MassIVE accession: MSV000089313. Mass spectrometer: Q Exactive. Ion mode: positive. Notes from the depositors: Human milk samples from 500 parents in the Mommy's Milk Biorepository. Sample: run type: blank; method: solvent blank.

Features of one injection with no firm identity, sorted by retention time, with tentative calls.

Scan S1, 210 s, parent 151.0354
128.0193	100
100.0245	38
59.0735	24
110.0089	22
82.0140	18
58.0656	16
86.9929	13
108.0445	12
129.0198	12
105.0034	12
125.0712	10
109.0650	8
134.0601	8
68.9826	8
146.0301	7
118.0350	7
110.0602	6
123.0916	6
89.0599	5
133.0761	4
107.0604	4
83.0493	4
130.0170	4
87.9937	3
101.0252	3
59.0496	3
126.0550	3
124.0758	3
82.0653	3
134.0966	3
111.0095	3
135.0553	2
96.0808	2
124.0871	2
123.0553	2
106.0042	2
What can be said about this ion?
Probably not a sample metabolite as such: magnesium adduct ion, MgC5H7N2O2+. A better scan would help confirm this.

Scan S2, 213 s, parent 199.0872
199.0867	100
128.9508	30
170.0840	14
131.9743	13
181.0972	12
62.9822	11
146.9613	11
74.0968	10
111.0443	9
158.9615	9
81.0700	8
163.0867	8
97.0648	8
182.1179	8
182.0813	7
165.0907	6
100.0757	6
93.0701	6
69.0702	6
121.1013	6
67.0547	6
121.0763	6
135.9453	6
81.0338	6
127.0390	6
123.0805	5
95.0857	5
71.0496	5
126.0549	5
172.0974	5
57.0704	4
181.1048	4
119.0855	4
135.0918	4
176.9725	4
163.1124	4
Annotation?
Best ion formula, uncertain: C12H11N2O+. A better scan would help confirm this.

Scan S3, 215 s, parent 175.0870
175.0868	100	precursor
80.0498	55	C5H6N+ loss of C5H5NO
108.0444	30	C6H6NO+ loss of C4H5N
126.0550	20
149.0235	17
81.0336	16	C5H5O+ loss of C5H6N2
148.0757	13	C9H10NO+ loss of HCN
157.0763	10	C10H9N2+ loss of H2O
158.0814	10
128.9509	9
73.0286	8
158.0605	8	C10H8NO+ loss of NH3
97.0648	8	C6H9O+ loss of C4H2N2
83.0494	7	C5H7O+ loss of C5H4N2
120.0807	7	C8H10N+ loss of C2HNO
128.1072	7
68.0499	6	C4H6N+
58.0657	5
60.9394	5
56.0477	5
63.0431	5
63.9872	5
What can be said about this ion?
C10H11N2O+; most likely C10H10N2O as [M+H]+. No structure assigned.

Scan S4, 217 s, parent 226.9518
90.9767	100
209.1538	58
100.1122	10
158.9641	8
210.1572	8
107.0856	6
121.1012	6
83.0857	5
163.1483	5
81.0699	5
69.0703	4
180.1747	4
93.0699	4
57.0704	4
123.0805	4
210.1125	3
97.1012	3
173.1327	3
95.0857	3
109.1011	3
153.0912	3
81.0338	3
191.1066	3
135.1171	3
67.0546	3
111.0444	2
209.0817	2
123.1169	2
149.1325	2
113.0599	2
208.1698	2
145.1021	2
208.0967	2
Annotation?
Probably not a sample metabolite as such: salt cluster ion, C3HO4F3Na3+.

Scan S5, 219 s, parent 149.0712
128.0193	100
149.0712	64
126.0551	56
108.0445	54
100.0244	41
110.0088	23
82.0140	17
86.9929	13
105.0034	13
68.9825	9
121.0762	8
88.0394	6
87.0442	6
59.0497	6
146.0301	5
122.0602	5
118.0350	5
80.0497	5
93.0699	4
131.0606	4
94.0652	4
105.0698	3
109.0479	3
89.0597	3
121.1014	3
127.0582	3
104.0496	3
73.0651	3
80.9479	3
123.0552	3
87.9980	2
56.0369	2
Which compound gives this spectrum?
Composition C8H9N2O+; not identified further. A better scan would help confirm this. Some main peaks are unassigned, so the spectrum may be mixed.

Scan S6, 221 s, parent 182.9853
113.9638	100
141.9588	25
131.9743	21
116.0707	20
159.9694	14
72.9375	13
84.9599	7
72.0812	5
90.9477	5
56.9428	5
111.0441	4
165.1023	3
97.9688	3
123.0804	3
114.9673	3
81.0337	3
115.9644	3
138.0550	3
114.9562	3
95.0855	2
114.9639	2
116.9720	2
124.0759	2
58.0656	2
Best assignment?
Reads as inorganic or metal-containing ion.

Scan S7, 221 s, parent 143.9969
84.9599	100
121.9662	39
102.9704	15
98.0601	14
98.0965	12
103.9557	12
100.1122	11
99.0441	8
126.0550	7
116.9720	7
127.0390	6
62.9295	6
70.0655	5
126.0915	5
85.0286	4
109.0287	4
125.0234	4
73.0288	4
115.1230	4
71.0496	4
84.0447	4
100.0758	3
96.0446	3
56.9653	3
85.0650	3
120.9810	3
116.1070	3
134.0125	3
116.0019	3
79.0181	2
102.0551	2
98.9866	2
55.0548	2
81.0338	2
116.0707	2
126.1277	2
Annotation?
Reads as inorganic or metal-containing ion. A better scan would help confirm this.

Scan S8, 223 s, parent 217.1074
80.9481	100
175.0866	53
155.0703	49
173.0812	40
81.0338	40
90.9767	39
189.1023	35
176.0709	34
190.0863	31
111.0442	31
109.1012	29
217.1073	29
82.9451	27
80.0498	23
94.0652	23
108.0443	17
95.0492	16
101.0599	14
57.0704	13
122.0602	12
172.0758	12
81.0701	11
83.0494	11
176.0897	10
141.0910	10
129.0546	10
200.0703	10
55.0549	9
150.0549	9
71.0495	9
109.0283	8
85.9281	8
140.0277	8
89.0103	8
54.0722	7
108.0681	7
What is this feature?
Best ion formula, uncertain: C10H17O5+. This spectrum alone may not be enough to confirm it. Some main peaks are unassigned, so the spectrum may be mixed.

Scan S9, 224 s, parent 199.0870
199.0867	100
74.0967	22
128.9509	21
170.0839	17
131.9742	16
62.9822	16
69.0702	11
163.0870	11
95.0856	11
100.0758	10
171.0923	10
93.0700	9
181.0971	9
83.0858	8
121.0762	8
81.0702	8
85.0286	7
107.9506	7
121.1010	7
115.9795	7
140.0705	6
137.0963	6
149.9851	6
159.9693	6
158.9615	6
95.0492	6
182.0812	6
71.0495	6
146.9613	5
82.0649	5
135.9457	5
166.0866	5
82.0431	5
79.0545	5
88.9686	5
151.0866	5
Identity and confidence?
Best ion formula, uncertain: C12H11N2O+.

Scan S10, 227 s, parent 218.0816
190.0862	100	C11H12NO2+ loss of CO
218.0816	95	precursor
82.9451	60
176.0706	53	C10H10NO2+ loss of C2H2O
173.0811	44
81.0338	42	C5H5O+
189.1025	42
95.0493	34	C6H7O+
175.0869	34
94.0652	33	C6H8N+
155.0703	33
200.0710	33	C12H10NO2+ loss of H2O
111.0444	30	C6H7O2+
201.1024	28
172.0757	28	C11H10NO+ loss of CH2O2
108.0444	24	C6H6NO+
124.0394	22	C6H6NO2+ loss of C6H6O
90.9767	22
88.0757	20
183.1014	18
136.0396	18	C7H6NO2+ loss of C5H6O
185.9433	17
200.2012	16
109.1013	16
80.0500	16	C5H6N+
83.0494	15	C5H7O+
125.0044	15
194.8175	14
83.0858	14
95.0857	14
101.9928	13
74.9673	13
57.0893	9
Identity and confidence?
Best ion formula, uncertain: C12H12NO3+.

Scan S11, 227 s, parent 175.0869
175.0868	100	precursor
80.0497	41	C5H6N+ loss of C5H5NO
108.0445	30	C6H6NO+ loss of C4H5N
148.0757	24	C9H10NO+ loss of HCN
81.0339	18	C5H5O+ loss of C5H6N2
156.1019	14
157.0763	13	C10H9N2+ loss of H2O
68.0498	10	C4H6N+
128.1071	10
141.0911	10
126.0550	10
146.1174	9
74.0603	8
91.8934	8
132.0368	8
149.0233	8
65.9688	6
Identity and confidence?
C10H11N2O+; most likely C10H10N2O as [M+H]+. No structure assigned.

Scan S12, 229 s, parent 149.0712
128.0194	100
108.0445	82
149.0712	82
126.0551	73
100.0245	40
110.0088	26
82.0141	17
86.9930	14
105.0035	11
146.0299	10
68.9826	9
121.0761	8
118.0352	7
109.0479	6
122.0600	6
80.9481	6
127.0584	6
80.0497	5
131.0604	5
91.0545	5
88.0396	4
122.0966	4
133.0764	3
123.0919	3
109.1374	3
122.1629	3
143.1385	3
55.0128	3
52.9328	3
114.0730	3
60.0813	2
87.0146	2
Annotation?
Composition C8H9N2O+; not identified further. A better scan would help confirm this. Some main peaks are unassigned, so the spectrum may be mixed.

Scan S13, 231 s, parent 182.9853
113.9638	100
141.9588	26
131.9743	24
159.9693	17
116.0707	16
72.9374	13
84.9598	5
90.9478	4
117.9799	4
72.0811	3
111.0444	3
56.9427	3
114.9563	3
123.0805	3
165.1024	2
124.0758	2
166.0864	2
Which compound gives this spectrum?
Reads as inorganic or metal-containing ion.

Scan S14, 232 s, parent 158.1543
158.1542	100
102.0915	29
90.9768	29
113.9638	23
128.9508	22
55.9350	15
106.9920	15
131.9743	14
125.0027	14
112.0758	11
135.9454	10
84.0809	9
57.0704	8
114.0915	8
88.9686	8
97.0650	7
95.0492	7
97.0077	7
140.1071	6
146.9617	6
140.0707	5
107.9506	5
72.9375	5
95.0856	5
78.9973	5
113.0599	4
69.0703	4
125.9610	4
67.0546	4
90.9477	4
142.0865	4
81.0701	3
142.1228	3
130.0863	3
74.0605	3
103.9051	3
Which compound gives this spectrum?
Composition C9H20NO+; not identified further. A better scan would help confirm this.

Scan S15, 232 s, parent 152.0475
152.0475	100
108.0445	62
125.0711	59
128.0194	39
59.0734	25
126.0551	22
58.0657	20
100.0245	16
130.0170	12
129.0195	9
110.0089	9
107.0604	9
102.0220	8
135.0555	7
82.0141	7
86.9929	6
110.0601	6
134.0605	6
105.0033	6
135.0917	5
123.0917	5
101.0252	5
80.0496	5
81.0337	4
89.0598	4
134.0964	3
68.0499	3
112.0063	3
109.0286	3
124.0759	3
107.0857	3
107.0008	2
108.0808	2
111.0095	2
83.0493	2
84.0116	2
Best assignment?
Best ion formula, uncertain: C6H11KNO+. This ion alone may not settle the call. Some main peaks are unassigned, so the spectrum may be mixed.

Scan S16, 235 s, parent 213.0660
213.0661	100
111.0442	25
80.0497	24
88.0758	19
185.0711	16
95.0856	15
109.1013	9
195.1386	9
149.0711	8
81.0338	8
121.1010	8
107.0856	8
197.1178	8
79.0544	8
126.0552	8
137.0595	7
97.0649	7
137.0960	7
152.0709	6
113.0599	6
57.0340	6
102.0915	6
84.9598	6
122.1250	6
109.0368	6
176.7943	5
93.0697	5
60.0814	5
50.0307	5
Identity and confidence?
C12H9N2O2+; most likely C12H8N2O2 as [M+H]+. No structure assigned.
